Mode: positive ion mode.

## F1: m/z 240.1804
w (below 5%): 90.0635 107.0705 [C4H11O3+] 134.0893 151.0964 [C6H15O4+] 240.1802 [precursor]
m (5-20%): 177.1120 [C8H17O4+] 196.1259
s (20-50%): 89.0602 [C4H9O2+] 133.0859
vs (above 50% of base peak): 195.1226 [C8H19O5+]
-> Likely 3,6,9,12-Tetraoxatetradecan-1-ol, CCOCCOCCOCCOCCO (C10H22O5, [M+NH4]+). Likely class: Organooxygen compounds. Estimated probability 0.73. It comes off at 0.5 min.
Possible structures for C10H22O5 [M+NH4]+ (probability): 3,6,9,12-Tetraoxatetradecan-1-ol, CCOCCOCCOCCOCCO: 73%; other: 27%

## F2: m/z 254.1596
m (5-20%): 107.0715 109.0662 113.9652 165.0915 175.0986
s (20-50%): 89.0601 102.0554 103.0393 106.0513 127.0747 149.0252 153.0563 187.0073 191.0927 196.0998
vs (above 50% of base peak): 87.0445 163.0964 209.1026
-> Best ion formula, uncertain: C10H24NO6+. It comes off at 0.6 min.

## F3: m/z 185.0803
m (5-20%): 81.0704 [C6H9+] 93.0703 [C7H9+] 95.0495 [C6H7O+] 97.0652 [C6H9O+] 109.0650 [C7H9O+] 113.0599 [C6H9O2+] 117.9799 123.0804 [C8H11O+] 128.0706 139.0753 [C8H11O2+] 153.0545 [C8H9O3+] 167.0697 [C9H11O3+] 185.0793 [precursor]
s (20-50%): 121.0649 [C8H9O+] 125.0597 [C7H9O2+] 140.0703 141.0545 [C7H9O3+]
vs (above 50% of base peak): 102.0916
-> Ion C9H13O4+, likely [M+H]+ of C9H12O4; structure open. Estimated probability 0.95. It comes off at 0.6 min.

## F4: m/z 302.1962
m (5-20%): 123.1182 137.0596 [C8H9O2+] 139.0390 [C7H7O3+] 145.0495 [C6H9O4+] 147.0439 [C9H7O2+] 162.0760 [C6H12NO4+] 165.0544 [C9H9O3+] 181.0518 200.1308 203.0529 257.9783 261.0052 279.0161
s (20-50%): 123.0442 [C7H7O2+] 202.1071 [C9H16NO4+]
vs (above 50% of base peak): 102.0917 [C5H12NO+] 151.0388 [C8H7O3+] 302.1957 [precursor]
-> Best ion formula, uncertain: C15H28NO5+. Estimated probability 0.56. It comes off at 0.6 min.
Possible structures for C15H27NO5 [M+H]+ (probability): CC1(C)CC(O)CC(C)(C)N1CCOC(=O)CCC(=O)O: 22%; CC1(C)CC(O)CC(C)(C)N1CCOC(=O)CCOC=O: 8%; other: 70%

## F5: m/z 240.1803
w (below 5%): 90.0635 107.0705 [C4H11O3+] 134.0890 151.0964 [C6H15O4+] 240.1800 [precursor]
m (5-20%): 177.1119 [C8H17O4+] 196.1259
s (20-50%): 89.0602 [C4H9O2+] 133.0858
vs (above 50% of base peak): 195.1225 [C8H19O5+]
-> Likely 3,6,9,12-Tetraoxatetradecan-1-ol, CCOCCOCCOCCOCCO (C10H22O5, [M+NH4]+). Likely class: Organooxygen compounds. Estimated probability 0.73. It comes off at 0.6 min.
Possible structures for C10H22O5 [M+NH4]+ (probability): 3,6,9,12-Tetraoxatetradecan-1-ol, CCOCCOCCOCCOCCO: 73%; other: 27%

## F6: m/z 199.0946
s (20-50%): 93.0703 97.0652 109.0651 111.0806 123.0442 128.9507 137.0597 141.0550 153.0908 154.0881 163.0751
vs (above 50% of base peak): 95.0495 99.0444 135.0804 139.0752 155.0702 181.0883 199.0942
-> Composition C8H16NaO4+; not identified further. Another ion of the same compound would help confirm this. It comes off at 0.6 min.

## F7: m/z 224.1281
m (5-20%): 87.0445 [C4H7O2+] 89.0602 95.0495 [C6H7O+] 149.0253 155.9746 165.0546 [C9H9O3+] 165.1130 177.9562 178.0887 179.0722 191.0914 200.9753 206.0792 209.1018
s (20-50%): 103.0393 [C4H7O3+] 163.0963
vs (above 50% of base peak): 164.1068 [C10H14NO+] 224.1277 [precursor]
-> Best ion formula, uncertain: C12H18NO3+. Estimated probability 0.78. It comes off at 0.7 min.

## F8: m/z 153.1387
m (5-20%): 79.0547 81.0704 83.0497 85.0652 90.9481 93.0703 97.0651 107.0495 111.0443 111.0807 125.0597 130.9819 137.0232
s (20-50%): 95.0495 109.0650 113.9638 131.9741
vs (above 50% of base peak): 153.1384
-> Best ion formula, uncertain: C9H17N2+. Another ion of the same compound would help confirm this. Much of the strong signal is not assigned to this ion. It comes off at 0.7 min.

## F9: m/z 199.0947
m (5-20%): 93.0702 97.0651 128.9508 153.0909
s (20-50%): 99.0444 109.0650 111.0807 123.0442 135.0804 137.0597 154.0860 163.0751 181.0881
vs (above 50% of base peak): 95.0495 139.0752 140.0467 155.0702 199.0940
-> Losses from the precursor: 2 H2O to 163.0751, C2H4O2 to 139.0752. Fragments with one fitting formula: 123.0442 C7H7O2+, 111.0807 C7H11O+, 109.0650 C7H9O+. It comes off at 0.7 min.

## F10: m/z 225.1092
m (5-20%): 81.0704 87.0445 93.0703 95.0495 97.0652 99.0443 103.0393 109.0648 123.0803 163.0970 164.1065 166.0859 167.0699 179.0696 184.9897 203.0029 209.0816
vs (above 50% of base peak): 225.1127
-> Fragments with one fitting formula: 103.0393 C4H7O3+, 99.0443 C5H7O2+, 97.0652 C6H9O+, 87.0445 C4H7O2+, 81.0704 C6H9+. It comes off at 0.7 min.

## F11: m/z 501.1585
w (below 5%): 91.9262 183.1140 206.0559 318.0923 341.0872 [C15H17O9+] 369.1179
m (5-20%): 137.0612
s (20-50%): 317.0833 [C11H18NaO9+]
vs (above 50% of base peak): 501.1579 [precursor]
-> Tentatively COc1cc(OC)c(OC2OC(COC3OCC(O)(CO)C3O)C(O)C(O)C2O)c(OC)c1 or a related isomer (C20H30O13, [M+Na]+). Likely class: Organooxygen compounds. Estimated probability 0.51. It comes off at 0.8 min.

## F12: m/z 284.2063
w (below 5%): 90.0635 107.0702 134.0892 151.0964 [C6H15O4+] 195.1224 [C8H19O5+] 241.1534 284.2065 [precursor]
m (5-20%): 177.1120 240.1520
s (20-50%): 133.0859
vs (above 50% of base peak): 89.0602 [C4H9O2+] 239.1486 [C10H23O6+]
-> [M+NH4]+ of C12H26O6; best candidate, uncertain: 3,6,9,12,15-Pentaoxaheptadecan-1-ol, CCOCCOCCOCCOCCOCCO. Likely class: Organooxygen compounds. Estimated probability 0.55. It comes off at 0.8 min.
Possible structures for C12H26O6 [M+NH4]+ (probability): 3,6,9,12,15-Pentaoxaheptadecan-1-ol, CCOCCOCCOCCOCCOCCO: 55%; other: 45%

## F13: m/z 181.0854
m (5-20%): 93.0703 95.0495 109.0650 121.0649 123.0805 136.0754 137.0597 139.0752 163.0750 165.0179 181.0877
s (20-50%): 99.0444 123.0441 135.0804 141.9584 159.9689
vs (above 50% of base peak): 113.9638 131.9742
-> Best ion formula, uncertain: C10H13O3+. Much of the strong signal is not assigned to this ion. It comes off at 0.8 min.

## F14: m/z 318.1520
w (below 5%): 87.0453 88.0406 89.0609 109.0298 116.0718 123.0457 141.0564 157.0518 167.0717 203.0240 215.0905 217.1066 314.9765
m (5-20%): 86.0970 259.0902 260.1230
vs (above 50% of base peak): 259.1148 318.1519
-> Ranked ion formulas (unconfirmed): C18H24NO2S+ 0.34. Fragments with one fitting formula: 86.0970 C5H12N+. It comes off at 0.8 min.

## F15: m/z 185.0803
s (20-50%): 79.0548 [C6H7+] 81.0704 [C6H9+] 85.0288 [C4H5O2+] 93.0703 [C7H9+] 97.0651 [C6H9O+] 98.0604 109.0650 [C7H9O+] 123.0804 [C8H11O+] 127.0770 139.0752 [C8H11O2+] 141.0546 [C7H9O3+] 141.0908 [C8H13O2+] 149.0595 [C9H9O2+] 166.0883 167.0724 168.1015
vs (above 50% of base peak): 121.0648 [C8H9O+] 125.0597 [C7H9O2+]
-> Ion C9H13O4+, likely [M+H]+ of C9H12O4; structure open. Estimated probability 0.85. It comes off at 0.8 min.
Possible structures for C9H12O4 [M+H]+ (probability): Vanylglycol, COc1cc(C(O)CO)ccc1O: 16%; Buergerinin G, CC12CC3OC(=O)CC3(CCO1)O2: 4%; other: 80%

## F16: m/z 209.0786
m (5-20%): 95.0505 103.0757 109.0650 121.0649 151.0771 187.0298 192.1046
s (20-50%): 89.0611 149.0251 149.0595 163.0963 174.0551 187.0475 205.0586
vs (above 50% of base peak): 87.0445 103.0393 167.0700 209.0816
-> Fragments with one fitting formula: 109.0650 C7H9O+, 103.0757 C5H11O2+, 103.0393 C4H7O3+, 87.0445 C4H7O2+. It comes off at 0.8 min.

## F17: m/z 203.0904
m (5-20%): 87.0445 [C4H7O2+] 125.0598 [C7H9O2+] 139.0753 [C8H11O2+] 143.0702 [C7H11O3+] 147.0650 [C6H11O4+] 169.0856
s (20-50%): 83.0496 [C5H7O+] 86.0605 99.0444 [C5H7O2+] 141.0909 [C8H13O2+] 184.1329 185.0119 203.0941 [precursor]
vs (above 50% of base peak): 101.0600 [C5H9O2+] 111.0442 [C6H7O2+] 129.0546 [C6H9O3+] 168.1017 186.1123
-> Best ion formula, uncertain: C9H15O5+. This scan alone may not settle the call. Estimated probability 0.89. It comes off at 0.8 min.

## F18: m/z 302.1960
w (below 5%): 86.0977 207.0680
m (5-20%): 81.0712 103.0962 128.1071 [C7H14NO+] 137.0597 [C8H9O2+] 139.0388 [C7H7O3+] 147.0439 [C9H7O2+] 152.0443 163.0389 [C9H7O3+] 165.0544 [C9H9O3+] 181.0498 193.0523
s (20-50%): 123.0442 [C7H7O2+] 123.1169 [C9H15+]
vs (above 50% of base peak): 102.0916 [C5H12NO+] 151.0388 [C8H7O3+] 302.1957 [precursor]
-> [M+H]+ of C15H27NO5; best candidate, uncertain: CC1(C)CC(OC(=O)CCC(=O)O)CC(C)(C)N1CCO. Estimated probability 0.70. It comes off at 0.8 min.
Possible structures for C15H27NO5 [M+H]+ (probability): CC1(C)CC(OC(=O)CCC(=O)O)CC(C)(C)N1CCO: 70%; other: 30%

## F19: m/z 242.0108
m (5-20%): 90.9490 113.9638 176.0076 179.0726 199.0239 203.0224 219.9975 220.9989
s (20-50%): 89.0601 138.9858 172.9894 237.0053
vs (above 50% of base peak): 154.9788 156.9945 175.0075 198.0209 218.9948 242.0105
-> Likely iron adduct ion: FeC8H12NO4+. Estimated probability 0.91. It comes off at 0.8 min.

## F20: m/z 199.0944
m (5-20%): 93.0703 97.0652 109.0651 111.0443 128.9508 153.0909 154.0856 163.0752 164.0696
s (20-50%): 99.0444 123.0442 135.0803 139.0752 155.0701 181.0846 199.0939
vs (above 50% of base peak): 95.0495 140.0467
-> Losses from the precursor: H2O to 181.0846. Fragments with one fitting formula: 123.0442 C7H7O2+. It comes off at 0.8 min.

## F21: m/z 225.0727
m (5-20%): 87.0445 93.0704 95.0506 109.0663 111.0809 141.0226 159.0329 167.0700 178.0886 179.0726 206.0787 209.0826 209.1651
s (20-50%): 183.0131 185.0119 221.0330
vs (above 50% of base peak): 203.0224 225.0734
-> Composition C9H14NaO5+; not identified further. Another ion of the same compound would help confirm this. Much of the strong signal is not assigned to this ion. It comes off at 0.9 min.

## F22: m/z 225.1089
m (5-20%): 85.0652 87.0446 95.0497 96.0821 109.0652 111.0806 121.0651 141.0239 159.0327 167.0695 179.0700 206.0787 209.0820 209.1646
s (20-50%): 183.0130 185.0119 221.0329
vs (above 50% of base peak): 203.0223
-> Fragments with one fitting formula: 111.0806 C7H11O+, 87.0446 C4H7O2+, 85.0652 C5H9O+. It comes off at 0.9 min.

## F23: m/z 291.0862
m (5-20%): 95.0502 [C6H7O+] 106.0512 111.0456 140.0439 147.0439 [C9H7O2+] 165.0546 [C9H9O3+] 176.1205 177.0456 179.0019 205.0188 207.0686 219.0344 222.0217 248.0382
s (20-50%): 249.0419 291.0830
vs (above 50% of base peak): 123.0442 [C7H7O2+] 139.0388 [C7H7O3+]
-> Tentatively epicatechin, Oc1cc(O)c2c(c1)OC(c1ccc(O)c(O)c1)C(O)C2 or a related isomer (C15H14O6, [M+H]+). This scan alone may not settle the call. Estimated probability 0.62. It comes off at 0.9 min.
Possible structures for C15H14O6 [M+H]+ (probability): epicatechin, Oc1cc(O)c2c(c1)OC(c1ccc(O)c(O)c1)C(O)C2: 40%; Oc1cc(O)c(CC2OC2c2ccc(O)c(O)c2)c(O)c1: 5%; other: 55%

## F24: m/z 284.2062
w (below 5%): 90.0634 134.0892 151.0963 [C6H15O4+] 195.1224 241.1535 284.2067 [precursor]
m (5-20%): 177.1119 240.1519
vs (above 50% of base peak): 89.0602 [C4H9O2+] 133.0859 239.1486 [C10H23O6+]
-> [M+NH4]+ of C12H26O6; best candidate, uncertain: 3,6,9,12,15-Pentaoxaheptadecan-1-ol, CCOCCOCCOCCOCCOCCO. Likely class: Organooxygen compounds. Estimated probability 0.55. It comes off at 0.9 min.
Possible structures for C12H26O6 [M+NH4]+ (probability): 3,6,9,12,15-Pentaoxaheptadecan-1-ol, CCOCCOCCOCCOCCOCCO: 55%; other: 45%

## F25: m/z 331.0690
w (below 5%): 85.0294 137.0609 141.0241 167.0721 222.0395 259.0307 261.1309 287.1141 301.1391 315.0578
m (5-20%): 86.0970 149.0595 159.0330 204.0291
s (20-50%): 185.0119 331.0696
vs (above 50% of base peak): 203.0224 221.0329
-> Ranked ion formulas (unconfirmed): C13H16ClN2O6+ 0.11. Losses from the precursor: C6H10O4 to 185.0119. Fragments with one fitting formula: 86.0970 C5H12N+. It comes off at 0.9 min.

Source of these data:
Source given for the study: environmental samples
Instrument: Q Exactive
Preparation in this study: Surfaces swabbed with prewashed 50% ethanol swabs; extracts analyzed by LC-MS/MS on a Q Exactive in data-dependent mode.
Setting: roommates apartment
Extract: 50% ethanol swab
Material: surface swab
Dataset: MS Human Habitat Group 4
Tags: Room, floor, furniture, environment
